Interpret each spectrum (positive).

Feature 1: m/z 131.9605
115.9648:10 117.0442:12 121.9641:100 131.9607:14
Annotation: Likely inorganic or metal-containing ion. This scan alone may not settle the call. Confidence 0.68. Observed at 740 s.

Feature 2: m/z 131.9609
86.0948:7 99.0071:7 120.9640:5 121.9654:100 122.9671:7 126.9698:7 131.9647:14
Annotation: Likely inorganic or metal-containing ion. Confidence 0.80. Observed at 746 s.

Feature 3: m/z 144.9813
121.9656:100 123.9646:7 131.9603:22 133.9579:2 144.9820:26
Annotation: Likely inorganic or metal-containing ion. Confidence 0.80. Observed at 743 s.

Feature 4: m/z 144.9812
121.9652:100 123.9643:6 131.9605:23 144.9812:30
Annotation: Likely inorganic or metal-containing ion. Confidence 0.80. Observed at 747 s.

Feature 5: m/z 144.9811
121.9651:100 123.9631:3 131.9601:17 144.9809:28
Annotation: Likely inorganic or metal-containing ion. Confidence 0.80. Observed at 744 s.

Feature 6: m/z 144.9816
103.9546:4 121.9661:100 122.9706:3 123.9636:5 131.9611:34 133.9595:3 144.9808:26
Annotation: Likely inorganic or metal-containing ion. Confidence 0.80. Observed at 740 s.

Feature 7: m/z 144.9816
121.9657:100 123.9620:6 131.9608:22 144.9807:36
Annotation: Likely inorganic or metal-containing ion. Confidence 0.80. Observed at 746 s.

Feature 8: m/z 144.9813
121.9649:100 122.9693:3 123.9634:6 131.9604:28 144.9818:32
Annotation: Likely inorganic or metal-containing ion. Confidence 0.80. Observed at 742 s.

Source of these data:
Organism: Citrus sinensis
Instrument: maXis 4G
Sample: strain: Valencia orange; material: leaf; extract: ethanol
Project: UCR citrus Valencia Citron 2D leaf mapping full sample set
